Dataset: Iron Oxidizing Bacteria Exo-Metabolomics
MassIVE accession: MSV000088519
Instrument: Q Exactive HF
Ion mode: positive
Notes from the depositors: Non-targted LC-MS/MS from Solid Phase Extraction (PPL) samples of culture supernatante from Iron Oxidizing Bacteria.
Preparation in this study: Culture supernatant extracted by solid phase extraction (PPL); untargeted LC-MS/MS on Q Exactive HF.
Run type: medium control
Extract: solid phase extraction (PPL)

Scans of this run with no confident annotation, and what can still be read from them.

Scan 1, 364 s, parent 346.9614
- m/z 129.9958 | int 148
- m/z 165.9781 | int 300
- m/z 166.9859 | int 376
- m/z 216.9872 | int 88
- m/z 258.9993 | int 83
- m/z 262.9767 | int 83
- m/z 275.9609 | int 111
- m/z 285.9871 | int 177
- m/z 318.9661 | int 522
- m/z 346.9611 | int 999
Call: No annotation.

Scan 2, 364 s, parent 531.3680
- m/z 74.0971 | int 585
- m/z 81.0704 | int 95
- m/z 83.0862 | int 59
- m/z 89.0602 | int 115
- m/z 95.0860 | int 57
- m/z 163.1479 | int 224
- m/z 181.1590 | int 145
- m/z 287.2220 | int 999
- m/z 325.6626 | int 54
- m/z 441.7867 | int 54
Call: Ion formula probably C32H51O6+. Estimated probability 0.64.
Assigned peaks: 287.2220 = C16H31O4+ | 181.1590 = C12H21O+ | 163.1479 = C12H19+ | 95.0860 = C7H11+ | 83.0862 = C6H11+ | 81.0704 = C6H9+

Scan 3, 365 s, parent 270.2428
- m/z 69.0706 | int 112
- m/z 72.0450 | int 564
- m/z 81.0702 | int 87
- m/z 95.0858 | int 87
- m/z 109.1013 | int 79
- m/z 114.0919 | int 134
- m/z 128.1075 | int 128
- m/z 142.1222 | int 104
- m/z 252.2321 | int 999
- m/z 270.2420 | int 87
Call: Tentatively the lipid FA 14:1;O amide of dimethylamine (C16H31NO2, [M+H]+). Estimated probability 0.72.
Assigned peaks: 270.2420 = C16H32NO2+ (precursor) | 252.2321 = C16H30NO+ (H2O lost) | 142.1222 = C8H16NO+ | 128.1075 = C7H14NO+ | 114.0919 = C6H12NO+ | 109.1013 = C8H13+ | 95.0858 = C7H11+ | 81.0702 = C6H9+ | 72.0450 = C3H6NO+ | 69.0706 = C5H9+

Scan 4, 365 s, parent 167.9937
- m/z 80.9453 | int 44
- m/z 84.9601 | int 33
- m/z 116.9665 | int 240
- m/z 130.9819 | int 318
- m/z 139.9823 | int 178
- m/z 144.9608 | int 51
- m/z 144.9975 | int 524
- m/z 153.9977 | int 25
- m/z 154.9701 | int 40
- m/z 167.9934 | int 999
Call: Likely inorganic or metal-containing ion. Estimated probability 0.65.

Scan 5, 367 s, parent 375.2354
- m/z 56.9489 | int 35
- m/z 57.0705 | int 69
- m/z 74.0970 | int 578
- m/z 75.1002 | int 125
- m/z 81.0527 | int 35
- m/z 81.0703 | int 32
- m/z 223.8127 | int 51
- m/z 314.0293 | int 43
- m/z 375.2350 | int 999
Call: Fragments with one fitting formula: 81.0703 C6H9+, 74.0970 C4H12N+, 57.0705 C4H9+.

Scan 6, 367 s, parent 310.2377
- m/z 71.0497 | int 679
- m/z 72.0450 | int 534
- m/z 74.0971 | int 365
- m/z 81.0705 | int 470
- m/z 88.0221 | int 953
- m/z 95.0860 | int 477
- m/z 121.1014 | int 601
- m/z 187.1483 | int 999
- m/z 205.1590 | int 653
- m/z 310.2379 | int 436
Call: Ion formula C18H32NO3+; adduct and structure open. Estimated probability 0.96.
Assigned peaks: 310.2379 = C18H32NO3+ (precursor) | 205.1590 = C14H21O+ | 121.1014 = C9H13+ | 95.0860 = C7H11+ | 81.0705 = C6H9+ | 74.0971 = C4H12N+ | 72.0450 = C3H6NO+ | 71.0497 = C4H7O+

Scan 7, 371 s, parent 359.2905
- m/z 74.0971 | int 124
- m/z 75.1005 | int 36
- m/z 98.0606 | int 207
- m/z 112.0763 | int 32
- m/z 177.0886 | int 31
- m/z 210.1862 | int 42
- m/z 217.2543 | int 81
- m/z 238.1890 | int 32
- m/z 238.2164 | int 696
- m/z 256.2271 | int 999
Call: Ion formula probably C19H39N2O4+. Another ion of the same compound would help confirm this. Estimated probability 0.81.
Assigned peaks: 256.2271 = C15H30NO2+ | 238.2164 = C15H28NO+ | 210.1862 = C13H24NO+ | 98.0606 = C5H8NO+ | 74.0971 = C4H12N+

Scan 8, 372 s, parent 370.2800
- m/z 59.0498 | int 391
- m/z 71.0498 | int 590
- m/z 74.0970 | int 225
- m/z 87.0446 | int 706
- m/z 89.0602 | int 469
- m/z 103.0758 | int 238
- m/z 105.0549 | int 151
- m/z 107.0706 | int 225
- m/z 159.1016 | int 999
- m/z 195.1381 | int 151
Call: Ion formula probably C17H40NO7+. Estimated probability 0.82.
Assigned peaks: 195.1381 = C12H19O2+ | 159.1016 = C8H15O3+ | 107.0706 = C4H11O3+ | 105.0549 = C4H9O3+ | 103.0758 = C5H11O2+ | 89.0602 = C4H9O2+ | 87.0446 = C4H7O2+ | 71.0498 = C4H7O+ | 59.0498 = C3H7O+

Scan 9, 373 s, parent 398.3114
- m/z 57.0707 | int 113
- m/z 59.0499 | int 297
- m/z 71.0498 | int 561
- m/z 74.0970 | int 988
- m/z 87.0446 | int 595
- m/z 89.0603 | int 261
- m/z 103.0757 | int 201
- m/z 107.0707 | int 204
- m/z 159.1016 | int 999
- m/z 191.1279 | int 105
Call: Ion formula probably C19H44NO7+. Estimated probability 0.69.
Assigned peaks: 191.1279 = C9H19O4+ | 159.1016 = C8H15O3+ | 107.0707 = C4H11O3+ | 103.0757 = C5H11O2+ | 89.0603 = C4H9O2+ | 87.0446 = C4H7O2+ | 71.0498 = C4H7O+ | 59.0499 = C3H7O+ | 57.0707 = C4H9+

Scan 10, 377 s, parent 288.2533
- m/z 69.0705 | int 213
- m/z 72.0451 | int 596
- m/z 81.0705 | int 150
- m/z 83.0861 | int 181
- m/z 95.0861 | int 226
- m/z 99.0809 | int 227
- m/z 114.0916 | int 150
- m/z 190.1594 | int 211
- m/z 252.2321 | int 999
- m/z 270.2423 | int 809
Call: Ion formula C16H34NO3+; adduct and structure open. Estimated probability 0.97.
Assigned peaks: 190.1594 = C13H20N+ (C3H14O3 lost) | 114.0916 = C6H12NO+ | 99.0809 = C6H11O+ | 95.0861 = C7H11+ | 83.0861 = C6H11+ | 81.0705 = C6H9+ | 72.0451 = C3H6NO+ | 69.0705 = C5H9+

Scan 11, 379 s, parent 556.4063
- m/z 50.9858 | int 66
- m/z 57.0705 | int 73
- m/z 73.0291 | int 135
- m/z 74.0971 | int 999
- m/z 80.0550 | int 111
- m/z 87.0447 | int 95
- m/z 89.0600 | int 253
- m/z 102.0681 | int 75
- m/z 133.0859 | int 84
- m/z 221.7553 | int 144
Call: Fragments with one fitting formula: 89.0600 C4H9O2+, 87.0447 C4H7O2+, 74.0971 C4H12N+, 73.0291 C3H5O2+, 57.0705 C4H9+. Often a marker: 89.0600 (polyethylene glycol unit); isomers are possible. Ranked ion formulas (unconfirmed): C27H58NO10+ 0.27.

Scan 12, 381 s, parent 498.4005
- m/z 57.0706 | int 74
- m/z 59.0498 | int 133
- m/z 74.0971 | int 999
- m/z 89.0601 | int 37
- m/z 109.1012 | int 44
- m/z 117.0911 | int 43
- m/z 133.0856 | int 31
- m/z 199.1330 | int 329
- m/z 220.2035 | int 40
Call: Ion formula probably C25H56NO8+. This spectrum alone may not be enough to confirm it. Estimated probability 0.63.
Assigned peaks: 199.1330 = C11H19O3+ | 117.0911 = C6H13O2+ | 109.1012 = C8H13+ | 59.0498 = C3H7O+ | 57.0706 = C4H9+

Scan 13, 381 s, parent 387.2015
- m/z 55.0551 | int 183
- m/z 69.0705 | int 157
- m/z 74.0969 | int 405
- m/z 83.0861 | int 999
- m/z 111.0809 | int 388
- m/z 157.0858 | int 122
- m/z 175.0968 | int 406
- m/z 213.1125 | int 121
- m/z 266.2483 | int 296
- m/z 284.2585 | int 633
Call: Ion formula probably C19H31O8+. Estimated probability 0.65.
Assigned peaks: 213.1125 = C11H17O4+ | 175.0968 = C8H15O4+ | 157.0858 = C8H13O3+ | 111.0809 = C7H11O+ | 83.0861 = C6H11+ | 69.0705 = C5H9+ | 55.0551 = C4H7+

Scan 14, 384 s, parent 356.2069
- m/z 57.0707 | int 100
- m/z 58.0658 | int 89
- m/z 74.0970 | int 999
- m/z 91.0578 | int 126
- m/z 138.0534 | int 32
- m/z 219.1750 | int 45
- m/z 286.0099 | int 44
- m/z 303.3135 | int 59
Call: Fragments with one fitting formula: 74.0970 C4H12N+. Ranked ion formulas (unconfirmed): C18H30NO6+ 0.38.

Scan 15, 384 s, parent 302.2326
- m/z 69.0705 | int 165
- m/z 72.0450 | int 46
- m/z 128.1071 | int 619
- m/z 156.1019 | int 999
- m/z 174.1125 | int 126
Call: C16H32NO4+; most likely C16H31NO4 as [M+H]+. No structure assigned. Estimated probability 0.73.
Assigned peaks: 174.1125 = C8H16NO3+ | 156.1019 = C8H14NO2+ | 128.1071 = C7H14NO+ | 72.0450 = C3H6NO+ | 69.0705 = C5H9+

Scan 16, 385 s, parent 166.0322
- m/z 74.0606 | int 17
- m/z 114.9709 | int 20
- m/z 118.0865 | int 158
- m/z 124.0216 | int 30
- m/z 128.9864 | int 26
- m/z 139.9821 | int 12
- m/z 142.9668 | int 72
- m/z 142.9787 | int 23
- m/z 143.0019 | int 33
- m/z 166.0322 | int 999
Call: Losses from the precursor: C2H2O to 124.0216.

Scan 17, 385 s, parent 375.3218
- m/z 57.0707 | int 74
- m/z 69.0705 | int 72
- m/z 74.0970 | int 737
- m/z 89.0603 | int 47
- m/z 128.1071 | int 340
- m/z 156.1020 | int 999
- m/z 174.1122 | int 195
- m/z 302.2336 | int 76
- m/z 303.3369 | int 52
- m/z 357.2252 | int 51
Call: Fragments with one fitting formula: 128.1071 C7H14NO+, 74.0970 C4H12N+, 69.0705 C5H9+.

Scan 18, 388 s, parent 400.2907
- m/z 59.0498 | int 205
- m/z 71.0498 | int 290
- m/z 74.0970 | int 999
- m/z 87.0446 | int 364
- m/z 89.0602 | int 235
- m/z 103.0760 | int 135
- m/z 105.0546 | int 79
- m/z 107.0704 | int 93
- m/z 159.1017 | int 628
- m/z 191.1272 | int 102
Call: Fragments with one fitting formula: 159.1017 C8H15O3+, 107.0704 C4H11O3+, 105.0546 C4H9O3+, 103.0760 C5H11O2+, 89.0602 C4H9O2+, 87.0446 C4H7O2+, 74.0970 C4H12N+, 71.0498 C4H7O+, 59.0498 C3H7O+. Often a marker: 89.0602 (polyethylene glycol unit); isomers are possible.

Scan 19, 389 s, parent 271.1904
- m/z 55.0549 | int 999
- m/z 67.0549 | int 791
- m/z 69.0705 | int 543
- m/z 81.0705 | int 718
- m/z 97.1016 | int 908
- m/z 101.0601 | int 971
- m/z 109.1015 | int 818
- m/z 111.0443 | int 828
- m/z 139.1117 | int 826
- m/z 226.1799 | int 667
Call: C15H27O4+; most likely C15H26O4 as [M+H]+. No structure assigned. Estimated probability 0.81.
Assigned peaks: 139.1117 = C9H15O+ | 111.0443 = C6H7O2+ | 109.1015 = C8H13+ | 101.0601 = C5H9O2+ | 97.1016 = C7H13+ | 81.0705 = C6H9+ | 69.0705 = C5H9+ | 67.0549 = C5H7+ | 55.0549 = C4H7+
Ranked candidates for C15H26O4 [M+H]+: 0.10 6-[(Z)-non-2-enoxy]-6-oxohexanoic acid, CCCCCCC=CCOC(=O)CCCCC(=O)O | 0.90 something else

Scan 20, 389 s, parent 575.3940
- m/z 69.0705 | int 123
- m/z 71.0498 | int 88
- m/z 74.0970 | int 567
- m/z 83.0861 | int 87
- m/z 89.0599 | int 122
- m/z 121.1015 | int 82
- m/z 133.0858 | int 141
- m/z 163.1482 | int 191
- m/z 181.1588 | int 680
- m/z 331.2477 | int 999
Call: Fragments with one fitting formula: 121.1015 C9H13+, 89.0599 C4H9O2+, 83.0861 C6H11+, 74.0970 C4H12N+, 71.0498 C4H7O+, 69.0705 C5H9+.

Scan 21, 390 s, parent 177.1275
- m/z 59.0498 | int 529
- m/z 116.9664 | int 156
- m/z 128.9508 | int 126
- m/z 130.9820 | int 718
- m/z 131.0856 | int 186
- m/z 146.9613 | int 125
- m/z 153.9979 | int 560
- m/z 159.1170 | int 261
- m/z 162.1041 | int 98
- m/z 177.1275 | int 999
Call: C12H17O+; most likely C12H16O as [M+H]+. No structure assigned.

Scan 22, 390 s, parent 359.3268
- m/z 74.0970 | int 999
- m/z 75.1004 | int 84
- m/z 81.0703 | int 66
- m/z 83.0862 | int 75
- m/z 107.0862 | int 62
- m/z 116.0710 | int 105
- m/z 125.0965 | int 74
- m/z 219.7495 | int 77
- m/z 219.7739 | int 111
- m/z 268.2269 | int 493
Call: Ion formula probably C20H43N2O3+. Estimated probability 0.79.
Assigned peaks: 125.0965 = C8H13O+ | 116.0710 = C5H10NO2+ | 107.0862 = C8H11+ | 83.0862 = C6H11+ | 81.0703 = C6H9+ | 74.0970 = C4H12N+
Ranked candidates for C20H39NO3 [M+NH4]+: 0.21 N-octadecanoyl-glycine, CCCCCCCCCCCCCCCCCC(=O)NCC(=O)O | 0.79 something else

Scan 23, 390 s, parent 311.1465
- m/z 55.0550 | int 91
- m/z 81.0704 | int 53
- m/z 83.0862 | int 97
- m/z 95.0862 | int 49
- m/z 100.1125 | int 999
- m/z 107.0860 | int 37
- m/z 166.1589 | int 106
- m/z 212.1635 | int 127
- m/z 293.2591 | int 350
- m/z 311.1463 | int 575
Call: Fragments with one fitting formula: 100.1125 C6H14N+, 83.0862 C6H11+, 81.0704 C6H9+.

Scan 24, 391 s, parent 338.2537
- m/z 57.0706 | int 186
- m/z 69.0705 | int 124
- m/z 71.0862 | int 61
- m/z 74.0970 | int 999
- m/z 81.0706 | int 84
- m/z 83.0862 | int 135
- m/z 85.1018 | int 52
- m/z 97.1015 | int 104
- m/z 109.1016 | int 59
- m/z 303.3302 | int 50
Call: Ion formula probably C16H36NO6+. Estimated probability 0.81.
Assigned peaks: 109.1016 = C8H13+ | 97.1015 = C7H13+ | 85.1018 = C6H13+ | 83.0862 = C6H11+ | 81.0706 = C6H9+ | 74.0970 = C4H12N+ | 71.0862 = C5H11+ | 69.0705 = C5H9+ | 57.0706 = C4H9+

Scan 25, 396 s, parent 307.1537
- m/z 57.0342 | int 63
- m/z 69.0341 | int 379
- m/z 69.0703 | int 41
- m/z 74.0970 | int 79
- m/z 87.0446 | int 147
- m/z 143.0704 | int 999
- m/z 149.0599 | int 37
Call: C17H23O5+; most likely C17H22O5 as [M+H]+. No structure assigned. Estimated probability 0.88.
Assigned peaks: 143.0704 = C7H11O3+ | 87.0446 = C4H7O2+ | 69.0703 = C5H9+ | 69.0341 = C4H5O+ | 57.0342 = C3H5O+

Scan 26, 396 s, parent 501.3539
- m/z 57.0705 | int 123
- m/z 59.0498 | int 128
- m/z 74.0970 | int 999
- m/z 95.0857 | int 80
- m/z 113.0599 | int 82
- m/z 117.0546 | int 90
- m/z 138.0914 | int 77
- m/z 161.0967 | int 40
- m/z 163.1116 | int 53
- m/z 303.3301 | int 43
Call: Ranked ion formulas (unconfirmed): C26H49N2O7+ 0.65. Under C26H49N2O7+: peaks explained: 163.1116 C11H15O+, 161.0967 C11H13O+, 138.0914 C8H12NO+, 117.0546 C5H9O3+, 113.0599 C6H9O2+, 95.0857 C7H11+, 74.0970 C4H12N+, 59.0498 C3H7O+, 57.0705 C4H9+.

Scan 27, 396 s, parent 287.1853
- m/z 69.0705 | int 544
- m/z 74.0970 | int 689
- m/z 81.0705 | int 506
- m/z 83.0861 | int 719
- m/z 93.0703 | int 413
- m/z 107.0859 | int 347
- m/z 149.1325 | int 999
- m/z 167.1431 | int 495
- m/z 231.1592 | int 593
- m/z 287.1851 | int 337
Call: C15H27O5+; most likely C15H26O5 as [M+H]+. No structure assigned. Estimated probability 0.84.
Assigned peaks: 287.1851 = C15H27O5+ (precursor) | 231.1592 = C12H23O4+ (C3H4O lost) | 167.1431 = C11H19O+ | 149.1325 = C11H17+ | 107.0859 = C8H11+ | 93.0703 = C7H9+ | 83.0861 = C6H11+ | 81.0705 = C6H9+ | 69.0705 = C5H9+

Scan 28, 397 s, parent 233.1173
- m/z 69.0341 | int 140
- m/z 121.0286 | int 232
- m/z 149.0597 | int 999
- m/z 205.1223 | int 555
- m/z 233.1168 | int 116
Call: [M+H-H2O]+ of C14H18O4; a weak lead is 5-(4-ethoxyphenyl)-3-methyl-5-oxopentanoic acid, CCOc1ccc(C(=O)CC(C)CC(=O)O)cc1 or something close to it. Likely class: Organooxygen compounds. Estimated probability 0.52.
Assigned peaks: 233.1168 = C14H17O3+ (precursor) | 205.1223 = C13H17O2+ (CO lost) | 149.0597 = C9H9O2+ (C5H8O lost) | 121.0286 = C7H5O2+ | 69.0341 = C4H5O+
Ranked candidates for C14H18O4 [M+H-H2O]+: 0.29 5-(4-ethoxyphenyl)-3-methyl-5-oxopentanoic acid, CCOc1ccc(C(=O)CC(C)CC(=O)O)cc1 | 0.71 something else

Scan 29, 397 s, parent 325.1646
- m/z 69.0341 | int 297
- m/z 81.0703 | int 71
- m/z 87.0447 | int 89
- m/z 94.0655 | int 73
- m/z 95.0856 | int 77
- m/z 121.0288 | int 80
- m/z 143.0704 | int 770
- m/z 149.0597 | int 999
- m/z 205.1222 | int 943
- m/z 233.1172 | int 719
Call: Ion formula probably C17H25O6+. Estimated probability 0.70.
Assigned peaks: 233.1172 = C14H17O3+ (C3H8O3 lost) | 205.1222 = C13H17O2+ | 149.0597 = C9H9O2+ | 143.0704 = C7H11O3+ | 121.0288 = C7H5O2+ | 95.0856 = C7H11+ | 87.0447 = C4H7O2+ | 81.0703 = C6H9+ | 69.0341 = C4H5O+

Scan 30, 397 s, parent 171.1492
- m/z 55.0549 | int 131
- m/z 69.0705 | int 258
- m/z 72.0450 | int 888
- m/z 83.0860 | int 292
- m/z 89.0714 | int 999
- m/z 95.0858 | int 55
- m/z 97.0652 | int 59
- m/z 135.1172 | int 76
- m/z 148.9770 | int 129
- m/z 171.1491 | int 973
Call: [M+H]+ of C9H18N2O; a weak lead is 3-Cyclohexyl-1,1-dimethylurea, CN(C)C(=O)NC1CCCCC1 or something close to it. Estimated probability 0.55.
Assigned peaks: 171.1491 = C9H19N2O+ (precursor) | 97.0652 = C6H9O+ (C3H10N2 lost) | 95.0858 = C7H11+ (C2H8N2O lost) | 89.0714 = C3H9N2O+ (C6H10 lost) | 83.0860 = C6H11+ (C3H8N2O lost) | 72.0450 = C3H6NO+ (C6H13N lost) | 69.0705 = C5H9+ | 55.0549 = C4H7+
Ranked candidates for C9H18N2O [M+H]+: 0.30 3-Cyclohexyl-1,1-dimethylurea, CN(C)C(=O)NC1CCCCC1 | 0.70 something else

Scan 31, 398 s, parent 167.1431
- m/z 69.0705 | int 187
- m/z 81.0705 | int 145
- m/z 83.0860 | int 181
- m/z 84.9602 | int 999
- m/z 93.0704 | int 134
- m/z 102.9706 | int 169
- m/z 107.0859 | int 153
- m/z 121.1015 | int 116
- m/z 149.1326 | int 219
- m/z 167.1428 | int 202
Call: Ion formula C11H19O+; adduct and structure open.

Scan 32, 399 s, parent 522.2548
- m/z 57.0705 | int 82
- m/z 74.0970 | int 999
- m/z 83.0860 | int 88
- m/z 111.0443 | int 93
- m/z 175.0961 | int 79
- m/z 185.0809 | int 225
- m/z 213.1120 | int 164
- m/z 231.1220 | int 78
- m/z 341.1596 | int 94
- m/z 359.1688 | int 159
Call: Fragments with one fitting formula: 111.0443 C6H7O2+, 83.0860 C6H11+, 74.0970 C4H12N+, 57.0705 C4H9+.

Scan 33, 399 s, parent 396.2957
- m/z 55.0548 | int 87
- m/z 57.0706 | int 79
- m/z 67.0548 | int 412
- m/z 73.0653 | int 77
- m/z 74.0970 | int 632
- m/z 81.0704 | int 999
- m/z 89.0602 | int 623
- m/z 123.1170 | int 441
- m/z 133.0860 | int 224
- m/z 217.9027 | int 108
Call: Ranked ion formulas (unconfirmed): C19H42NO7+ 0.86. Under C19H42NO7+: main product ions: 133.0860 C6H13O3+, 123.1170 C9H15+, 89.0602 C4H9O2+, 81.0704 C6H9+, 73.0653 C4H9O+, 67.0548 C5H7+, 57.0706 C4H9+, 55.0548 C4H7+.

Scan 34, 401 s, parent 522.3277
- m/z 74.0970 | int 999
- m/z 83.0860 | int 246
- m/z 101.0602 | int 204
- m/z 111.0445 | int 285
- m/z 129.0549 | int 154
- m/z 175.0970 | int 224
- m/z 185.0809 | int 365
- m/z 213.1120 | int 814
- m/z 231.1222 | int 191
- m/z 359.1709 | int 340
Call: Fragments with one fitting formula: 129.0549 C6H9O3+, 111.0445 C6H7O2+, 101.0602 C5H9O2+, 83.0860 C6H11+, 74.0970 C4H12N+.
